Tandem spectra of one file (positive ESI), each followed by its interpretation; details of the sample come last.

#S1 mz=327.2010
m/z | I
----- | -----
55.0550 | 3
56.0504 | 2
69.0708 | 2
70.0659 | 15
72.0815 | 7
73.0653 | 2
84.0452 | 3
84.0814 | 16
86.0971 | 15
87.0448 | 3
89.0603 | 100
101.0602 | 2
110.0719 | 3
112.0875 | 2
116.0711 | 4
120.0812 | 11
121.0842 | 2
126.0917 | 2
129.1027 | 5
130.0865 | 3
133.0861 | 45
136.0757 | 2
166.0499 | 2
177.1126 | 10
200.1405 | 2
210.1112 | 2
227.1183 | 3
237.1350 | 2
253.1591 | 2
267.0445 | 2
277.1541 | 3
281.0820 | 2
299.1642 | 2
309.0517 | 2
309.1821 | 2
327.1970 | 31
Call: Small ions: 133.0861 C6H13O3+, 120.0812 C8H10N+, 89.0603 C4H9O2+, 86.0971 C5H12N+, 84.0814 C5H10N+, 72.0815 C4H10N+, 70.0659 C4H8N+. Often a marker: 133.0861 (polyethylene glycol unit), 89.0603 (polyethylene glycol unit), 84.0814 (lysine or pipecolate immonium); isomers are possible. No confident formula. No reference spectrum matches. Retention 2.5 min.

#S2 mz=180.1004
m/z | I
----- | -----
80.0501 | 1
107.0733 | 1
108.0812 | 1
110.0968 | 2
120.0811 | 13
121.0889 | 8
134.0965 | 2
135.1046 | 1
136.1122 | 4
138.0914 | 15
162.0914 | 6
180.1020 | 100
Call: Small ions: 138.0914 C8H12NO+, 136.1122 C9H14N+, 134.0965 C9H12N+, 120.0811 C8H10N+, 110.0968 C7H12N+. Often a marker: 120.0811 (phenylalanine immonium); isomers are possible. No confident formula. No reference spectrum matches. Retention 3.4 min.

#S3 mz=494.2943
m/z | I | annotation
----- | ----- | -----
98.0970 | 1 | 
396.3264 | 39 | C27H42NO+ (H2O4S lost)
414.3369 | 100 | C27H44NO2+ (SO3 lost)
494.2939 | 19 | C27H44NO5S+ (precursor)
Call: C27H44NO5S+; most likely C27H43NO5S as [M+H]+. No structure assigned. Retention 3.4 min.
Structure candidates for C27H43NO5S [M+H]+, most likely first: CC1CCC2C(C)C3CCC4C(CC5C4CC(=O)C4CC(OS(=O)(=O)O)CCC45C)C3CN2C1 (in silico) 10%; CC1CCC2C(C)C3CCC4C(CC5C4CC(OS(=O)(=O)O)C4CC(=O)CCC45C)C3CN2C1 (in silico) 3%; something else 87%

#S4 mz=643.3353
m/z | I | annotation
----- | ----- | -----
55.0551 | 4 | 
83.0862 | 8 | C6H11+
86.0970 | 3 | 
87.0447 | 4 | 
89.0603 | 27 | 
124.0759 | 4 | C7H10NO+
126.0915 | 16 | C7H12NO+
133.0861 | 8 | 
148.0757 | 3 | 
162.0912 | 4 | 
166.0865 | 13 | C9H12NO2+
168.1024 | 3 | 
180.1020 | 35 | C10H14NO2+
182.0810 | 3 | 
184.0973 | 6 | C9H14NO3+
206.0814 | 5 | C11H12NO3+
208.0970 | 3 | 
273.1603 | 7 | C16H21N2O2+
275.1396 | 3 | 
289.1549 | 6 | C16H21N2O3+
291.1700 | 9 | C16H23N2O3+
303.1704 | 100 | C17H23N2O3+
308.1136 | 6 | C15H18NO6+
329.1498 | 4 | 
331.1655 | 5 | C18H23N2O4+
347.1591 | 7 | 
357.1448 | 4 | C19H21N2O5+
375.1565 | 4 | 
393.1652 | 4 | C19H25N2O7+
400.2221 | 6 | 
431.1801 | 10 | 
433.1969 | 3 | 
458.2252 | 3 | 
482.2284 | 7 | C26H32N3O6+ (C7H15NO3 lost)
500.2401 | 11 | C26H34N3O7+ (C7H13NO2 lost)
518.2496 | 12 | C26H36N3O8+ (C7H11NO lost)
Call: C33H47N4O9+; most likely C33H46N4O9 as [M+H]+. No structure assigned. Retention 3.5 min.

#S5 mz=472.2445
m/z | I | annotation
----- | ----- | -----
55.0550 | 11 | C4H7+
83.0862 | 20 | C6H11+
84.0815 | 5 | C5H10N+
123.0807 | 3 | C8H11O+
124.0761 | 4 | C7H10NO+
126.0915 | 26 | C7H12NO+
133.1014 | 3 | C10H13+
135.0807 | 12 | C9H11O+
147.0809 | 3 | C10H11O+
147.1175 | 3 | C11H15+
149.0962 | 5 | C10H13O+
161.1328 | 6 | C12H17+
166.0868 | 12 | C9H12NO2+
168.1027 | 8 | C9H14NO2+
180.1018 | 38 | C10H14NO2+
241.1327 | 3 | 
255.2102 | 4 | 
269.1288 | 11 | C16H17N2O2+
273.2216 | 18 | C19H29O+ (C6H5N3O5 lost)
284.1257 | 3 | C12H18N3O5+ (C13H16O lost)
287.1397 | 60 | C16H19N2O3+ (C9H15NO3 lost)
302.1396 | 8 | C17H20NO4+ (C8H14N2O2 lost)
303.1698 | 4 | 
311.1383 | 3 | 
329.1494 | 28 | C18H21N2O4+ (C7H13NO2 lost)
330.1340 | 11 | C18H20NO5+ (C7H14N2O lost)
347.1198 | 3 | 
347.1603 | 52 | C18H23N2O5+ (C7H11NO lost)
394.2146 | 4 | 
395.2941 | 4 | 
412.2263 | 14 | 
412.3210 | 18 | 
438.1718 | 3 | 
443.3141 | 4 | 
454.2397 | 8 | 
472.2440 | 100 | C25H34N3O6+ (precursor)
Call: Tentative composition C25H34N3O6+. Retention 3.7 min.

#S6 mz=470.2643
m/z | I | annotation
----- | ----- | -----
55.0550 | 9 | C4H7+
70.0660 | 4 | 
83.0861 | 19 | C6H11+
84.0815 | 11 | C5H10N+
86.0972 | 5 | C5H12N+
118.0878 | 4 | 
122.0967 | 6 | C8H12N+
124.0764 | 6 | C7H10NO+
126.0916 | 17 | C7H12NO+
128.0703 | 3 | 
137.0831 | 4 | 
148.0738 | 13 | 
156.1037 | 4 | 
166.0866 | 14 | C9H12NO2+
168.1018 | 11 | C9H14NO2+
178.0870 | 5 | C10H12NO2+
180.1023 | 23 | C10H14NO2+
188.1138 | 3 | 
195.9409 | 4 | 
202.0840 | 25 | 
247.1808 | 6 | C15H23N2O+
249.8990 | 3 | 
256.2128 | 3 | 
281.1879 | 5 | 
301.1549 | 91 | C17H21N2O3+ (C9H15NO2 lost)
327.1677 | 6 | 
345.1439 | 29 | 
345.1812 | 59 | C19H25N2O4+ (C7H11NO lost)
353.2023 | 4 | C25H25N2+ (CH11NO5 lost)
381.8108 | 4 | 
426.3030 | 6 | 
452.2525 | 100 | 
470.2648 | 48 | C26H36N3O5+ (precursor)
Call: Tentative composition C26H36N3O5+. A better scan would help confirm this. Retention 3.7 min.

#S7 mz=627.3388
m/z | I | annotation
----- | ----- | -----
55.0550 | 9 | C4H7+
70.0662 | 5 | C4H8N+
83.0863 | 18 | C6H11+
84.0813 | 6 | C5H10N+
126.0914 | 13 | C7H12NO+
127.0086 | 6 | 
138.0909 | 8 | C8H12NO+
162.0916 | 11 | C10H12NO+
166.0869 | 11 | C9H12NO2+
168.1026 | 12 | C9H14NO2+
180.1020 | 100 | C10H14NO2+
206.0814 | 20 | C11H12NO3+
217.0987 | 7 | 
287.1398 | 7 | C16H19N2O3+
289.1547 | 7 | C16H21N2O3+
293.1854 | 6 | 
299.1396 | 19 | C17H19N2O3+
301.1561 | 10 | C17H21N2O3+
303.1709 | 17 | C17H23N2O3+
315.1695 | 8 | 
317.1513 | 6 | C17H21N2O4+
359.1592 | 18 | C16H25NO8+•
377.1717 | 52 | C19H25N2O6+
466.2327 | 44 | C23H34N2O8+•
484.2468 | 10 | 
502.2549 | 29 | C26H36N3O7+ (C7H11NO lost)
591.3157 | 16 | 
Call: C33H47N4O8+; most likely C33H46N4O8 as [M+H]+. No structure assigned. Class: Tetrapyrroles and derivatives. Retention 3.9 min.

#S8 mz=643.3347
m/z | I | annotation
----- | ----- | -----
83.0862 | 4 | C6H11+
108.0813 | 3 | 
120.0057 | 2 | 
124.0760 | 2 | 
126.0919 | 8 | C7H12NO+
138.0915 | 2 | 
162.0916 | 5 | C10H12NO+
166.0869 | 6 | C9H12NO2+
168.1022 | 6 | C9H14NO2+
180.1020 | 42 | C10H14NO2+
206.0818 | 7 | C11H12NO3+
208.0969 | 3 | 
216.1035 | 2 | 
233.1256 | 2 | 
262.1063 | 4 | 
275.1400 | 4 | 
276.0882 | 2 | 
280.1182 | 5 | C14H18NO5+
289.1552 | 4 | C16H21N2O3+
290.1012 | 3 | 
293.1500 | 3 | 
293.1852 | 4 | 
303.1704 | 100 | C17H23N2O3+
305.1840 | 2 | 
308.1128 | 7 | C15H18NO6+
345.2936 | 2 | 
369.1735 | 2 | 
376.1316 | 2 | 
393.1627 | 3 | 
400.2211 | 9 | 
415.1863 | 4 | 
432.2154 | 2 | 
433.1965 | 14 | C22H29N2O7+
443.3363 | 2 | 
458.2276 | 3 | 
518.2454 | 3 | 
Call: C33H47N4O9+; most likely C33H46N4O9 as [M+H]+. No structure assigned. A better scan would help confirm this. Retention 4.0 min.

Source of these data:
Source: Homo sapiens
Acquired on: Q Exactive
Method: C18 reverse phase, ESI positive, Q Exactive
Material: feces
Treatment: anti-inflammatory diet
Clinical group: rheumatoid arthritis
Extract: methanol-water (1:1)
Time: visit T2
Title: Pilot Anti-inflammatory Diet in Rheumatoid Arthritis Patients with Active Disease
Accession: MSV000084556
